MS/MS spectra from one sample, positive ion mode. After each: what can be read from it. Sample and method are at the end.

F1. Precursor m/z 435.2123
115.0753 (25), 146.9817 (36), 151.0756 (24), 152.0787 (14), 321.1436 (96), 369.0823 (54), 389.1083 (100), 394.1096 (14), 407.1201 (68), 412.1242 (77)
Ion formula C18H37NaO8P+; adduct and structure open. This scan alone may not settle the call. Some main peaks are unassigned, so the spectrum may be mixed. Observed at 612 s.

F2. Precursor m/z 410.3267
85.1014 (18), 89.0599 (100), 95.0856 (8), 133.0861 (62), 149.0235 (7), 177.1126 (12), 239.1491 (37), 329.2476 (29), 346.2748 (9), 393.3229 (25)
Tentative composition C24H44NO4+. Observed at 637 s.

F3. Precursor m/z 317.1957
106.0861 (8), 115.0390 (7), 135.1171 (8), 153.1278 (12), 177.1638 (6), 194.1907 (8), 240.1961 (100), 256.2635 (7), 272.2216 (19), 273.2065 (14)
Mass differences fit CO2 to 273.2065. Ion formula C16H29O6+; adduct and structure open. This scan alone may not settle the call. Some main peaks are unassigned, so the spectrum may be mixed. Observed at 579 s.

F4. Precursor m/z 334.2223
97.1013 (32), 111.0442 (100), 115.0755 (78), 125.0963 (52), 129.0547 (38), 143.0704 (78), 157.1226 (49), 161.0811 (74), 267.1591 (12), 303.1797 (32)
Mass differences fit CH5N to 303.1797. Ion C16H32NO6+, likely [M+NH4]+ of C16H28O6; structure open. This scan alone may not settle the call. Observed at 596 s.

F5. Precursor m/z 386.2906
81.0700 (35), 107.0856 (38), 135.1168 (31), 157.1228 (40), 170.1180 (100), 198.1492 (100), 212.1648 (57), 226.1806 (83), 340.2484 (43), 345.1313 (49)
Mass differences fit C2H6O to 340.2484. Ion C21H40NO5+, likely [M+H]+ of C21H39NO5; structure open. Observed at 611 s.

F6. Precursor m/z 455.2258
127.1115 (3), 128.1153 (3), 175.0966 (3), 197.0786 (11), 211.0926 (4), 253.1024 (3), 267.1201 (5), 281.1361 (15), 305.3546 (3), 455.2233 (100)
No confident match or formula. Observed at 572 s.

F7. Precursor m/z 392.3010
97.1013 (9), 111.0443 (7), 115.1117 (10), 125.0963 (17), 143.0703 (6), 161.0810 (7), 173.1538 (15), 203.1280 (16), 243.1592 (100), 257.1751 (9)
Ion C20H42NO6+, likely [M+NH4]+ of C20H38O6; structure open. Some main peaks are unassigned, so the spectrum may be mixed. Observed at 647 s.

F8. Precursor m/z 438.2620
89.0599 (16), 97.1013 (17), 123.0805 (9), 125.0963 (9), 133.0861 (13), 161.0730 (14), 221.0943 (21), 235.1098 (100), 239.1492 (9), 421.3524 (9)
Tentative composition C25H37NNaO4+. This spectrum alone may not be enough to confirm it. Observed at 648 s.

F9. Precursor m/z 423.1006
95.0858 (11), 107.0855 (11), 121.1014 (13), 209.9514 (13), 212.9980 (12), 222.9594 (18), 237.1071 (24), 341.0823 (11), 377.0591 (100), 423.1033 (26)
Mass differences fit C2H6O to 377.0591. Low-mass fragments fit 121.1014 C9H13+, 107.0855 C8H11+, 95.0858 C7H11+. Observed at 647 s.

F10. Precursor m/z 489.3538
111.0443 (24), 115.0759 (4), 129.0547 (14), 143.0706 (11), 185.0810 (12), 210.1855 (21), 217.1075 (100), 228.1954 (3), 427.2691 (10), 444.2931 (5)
Low-mass fragments fit 143.0706 C7H11O3+, 129.0547 C6H9O3+, 111.0443 C6H7O2+. Ranked ion formulas (unconfirmed): C25H49N2O7+, score 0.75. Observed at 592 s.

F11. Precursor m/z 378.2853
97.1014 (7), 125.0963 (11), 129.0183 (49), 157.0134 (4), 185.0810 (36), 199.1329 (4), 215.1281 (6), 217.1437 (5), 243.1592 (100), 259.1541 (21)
Tentative composition C19H40NO6+. This ion alone may not settle the call. Some main peaks are unassigned, so the spectrum may be mixed. Observed at 631 s.

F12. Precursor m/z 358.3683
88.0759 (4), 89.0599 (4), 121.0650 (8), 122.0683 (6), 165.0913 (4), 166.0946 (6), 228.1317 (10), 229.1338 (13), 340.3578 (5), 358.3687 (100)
Mass differences fit H2O to 340.3578. Tentative composition C22H48NO2+. Observed at 625 s.

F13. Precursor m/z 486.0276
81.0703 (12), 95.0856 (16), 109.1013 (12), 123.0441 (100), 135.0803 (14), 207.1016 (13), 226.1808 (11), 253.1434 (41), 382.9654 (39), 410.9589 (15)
Low-mass fragments fit 123.0441 C7H7O2+, 109.1013 C8H13+, 95.0856 C7H11+, 81.0703 C6H9+. Observed at 638 s.

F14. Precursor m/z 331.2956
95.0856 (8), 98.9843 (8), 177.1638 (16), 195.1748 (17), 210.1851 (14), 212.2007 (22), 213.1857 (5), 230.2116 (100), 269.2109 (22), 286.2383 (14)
Mass differences fit C2H7N to 286.2383. Low-mass fragments fit 95.0856 C7H11+. Ranked ion formulas (unconfirmed): C18H39N2O3+, score 0.58. If right, neutral C18H38N2O3, [M+H]+. Observed at 558 s.

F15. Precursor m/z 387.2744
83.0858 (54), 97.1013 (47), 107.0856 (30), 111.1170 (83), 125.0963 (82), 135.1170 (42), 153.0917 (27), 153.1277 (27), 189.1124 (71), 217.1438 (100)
Ion C21H39O6+, likely [M+H]+ of C21H38O6; structure open. Observed at 632 s.

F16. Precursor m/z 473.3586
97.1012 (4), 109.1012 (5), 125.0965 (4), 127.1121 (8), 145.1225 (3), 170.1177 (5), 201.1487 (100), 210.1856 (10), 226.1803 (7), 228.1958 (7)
Tentative composition C25H49N2O6+. Observed at 651 s.

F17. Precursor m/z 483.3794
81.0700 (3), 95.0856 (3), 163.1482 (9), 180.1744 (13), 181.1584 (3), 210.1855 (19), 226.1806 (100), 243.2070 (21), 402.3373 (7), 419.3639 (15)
Mass differences fit CH2O2 + H2O to 419.3639. Tentative composition C27H51N2O5+. Observed at 634 s.

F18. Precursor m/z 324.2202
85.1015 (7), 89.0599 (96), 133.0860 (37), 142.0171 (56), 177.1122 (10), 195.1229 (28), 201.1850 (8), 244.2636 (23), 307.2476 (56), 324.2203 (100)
Mass differences fit SO3 to 244.2636. Low-mass fragments fit 133.0860 C6H13O3+, 89.0599 C4H9O2+, 85.1015 C6H13+. Possible markers: 133.0860 (polyethylene glycol unit), 89.0599 (polyethylene glycol unit). Observed at 574 s.

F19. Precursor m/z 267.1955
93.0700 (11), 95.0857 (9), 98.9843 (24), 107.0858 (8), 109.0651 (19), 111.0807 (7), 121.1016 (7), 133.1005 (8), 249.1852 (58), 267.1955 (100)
Mass differences fit H2O to 249.1852. Ion C16H27O3+, likely [M+H]+ of C16H26O3; structure open. Observed at 552 s.

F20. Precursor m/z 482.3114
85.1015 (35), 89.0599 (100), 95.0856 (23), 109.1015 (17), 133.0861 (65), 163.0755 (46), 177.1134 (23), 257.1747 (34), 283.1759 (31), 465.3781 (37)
Low-mass fragments fit 133.0861 C6H13O3+, 109.1015 C8H13+, 95.0856 C7H11+, 89.0599 C4H9O2+, 85.1015 C6H13+. Possible markers: 133.0861 (polyethylene glycol unit), 89.0599 (polyethylene glycol unit). Ranked ion formulas (unconfirmed): C26H44NO7+, score 0.65. Observed at 646 s.

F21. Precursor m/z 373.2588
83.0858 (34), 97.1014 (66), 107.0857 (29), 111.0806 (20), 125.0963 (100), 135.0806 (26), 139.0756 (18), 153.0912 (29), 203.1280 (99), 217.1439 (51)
Ion C20H37O6+, likely [M+H]+ of C20H36O6; structure open. Observed at 644 s.

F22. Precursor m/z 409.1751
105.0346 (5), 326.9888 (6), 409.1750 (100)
Tentative composition C21H26N2NaO5+. This ion alone may not settle the call. Observed at 575 s.

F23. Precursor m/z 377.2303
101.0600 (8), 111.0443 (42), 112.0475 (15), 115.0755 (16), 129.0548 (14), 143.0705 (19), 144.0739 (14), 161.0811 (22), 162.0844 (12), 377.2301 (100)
Ion C20H34NaO5+, likely [M+Na]+ of C20H34O5; structure open. Observed at 613 s.

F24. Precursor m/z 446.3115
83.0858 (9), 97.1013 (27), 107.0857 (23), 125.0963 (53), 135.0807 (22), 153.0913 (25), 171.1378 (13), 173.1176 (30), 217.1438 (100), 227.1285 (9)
Tentative composition C23H44NO7+. Observed at 640 s.

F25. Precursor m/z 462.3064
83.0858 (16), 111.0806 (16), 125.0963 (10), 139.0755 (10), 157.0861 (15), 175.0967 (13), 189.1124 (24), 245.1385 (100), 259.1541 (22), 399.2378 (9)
Tentative composition C23H44NO8+. Observed at 635 s.

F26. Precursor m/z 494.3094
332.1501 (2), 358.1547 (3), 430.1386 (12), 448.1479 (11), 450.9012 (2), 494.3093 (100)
Tentative composition C25H45NNaO7+. This ion alone may not settle the call. Observed at 614 s.

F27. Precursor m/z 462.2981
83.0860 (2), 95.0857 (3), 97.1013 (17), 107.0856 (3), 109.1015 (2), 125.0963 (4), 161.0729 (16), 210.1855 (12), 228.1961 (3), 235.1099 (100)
Low-mass fragments fit 97.1013 C7H13+. Ranked ion formulas (unconfirmed): C23H45NO6P+, score 0.87. If right, neutral C23H44NO6P, [M+H]+. Observed at 639 s.

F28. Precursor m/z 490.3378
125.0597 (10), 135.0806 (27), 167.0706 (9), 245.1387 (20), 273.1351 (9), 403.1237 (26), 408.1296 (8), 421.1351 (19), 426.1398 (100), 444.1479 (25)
Low-mass fragments fit 135.0806 C9H11O+, 125.0597 C7H9O2+. Observed at 613 s.

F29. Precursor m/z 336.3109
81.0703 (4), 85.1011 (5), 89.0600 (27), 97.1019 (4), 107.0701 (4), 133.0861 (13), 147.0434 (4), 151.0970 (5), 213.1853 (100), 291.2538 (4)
Tentative composition C18H42NO4+. This spectrum alone may not be enough to confirm it. Some main peaks are unassigned, so the spectrum may be mixed. Observed at 622 s.

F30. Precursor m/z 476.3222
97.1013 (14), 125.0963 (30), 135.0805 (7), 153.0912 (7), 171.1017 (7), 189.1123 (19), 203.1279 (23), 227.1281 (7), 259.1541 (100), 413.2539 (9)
[M+NH4]+ of C24H42O8; a weak lead is 9-[2-(9-butoxy-9-oxononanoyl)oxyethoxy]-9-oxononanoic acid, CCCCOC(=O)CCCCCCCC(=O)OCCOC(=O)CCCCCCCC(=O)O or something close to it. Observed at 643 s.

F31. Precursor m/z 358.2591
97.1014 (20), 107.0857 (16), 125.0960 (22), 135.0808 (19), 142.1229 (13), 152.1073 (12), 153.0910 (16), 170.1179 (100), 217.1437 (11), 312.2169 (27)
Mass differences fit C2H6O to 312.2169. Ion C19H36NO5+, likely [M+H]+ of C19H35NO5; structure open. Observed at 583 s.

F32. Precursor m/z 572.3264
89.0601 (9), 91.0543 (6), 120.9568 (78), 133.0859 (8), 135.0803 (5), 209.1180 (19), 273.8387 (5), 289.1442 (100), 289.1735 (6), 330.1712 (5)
Low-mass fragments fit 133.0859 C6H13O3+, 91.0543 C7H7+, 89.0601 C4H9O2+. Observed at 602 s.

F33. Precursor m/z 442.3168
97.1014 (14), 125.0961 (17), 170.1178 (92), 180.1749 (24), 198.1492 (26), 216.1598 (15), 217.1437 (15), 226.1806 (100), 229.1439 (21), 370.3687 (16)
Tentative composition C24H44NO6+. Observed at 619 s.

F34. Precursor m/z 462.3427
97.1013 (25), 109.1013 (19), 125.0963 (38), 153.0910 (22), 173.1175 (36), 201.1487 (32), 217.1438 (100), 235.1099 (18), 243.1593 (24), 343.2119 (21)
Tentative composition C24H48NO7+. Observed at 648 s.

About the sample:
Mass spectrometer: Q-Exactive
This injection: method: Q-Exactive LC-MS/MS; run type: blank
Project: DOM Scripps Pier - 02162016
Repository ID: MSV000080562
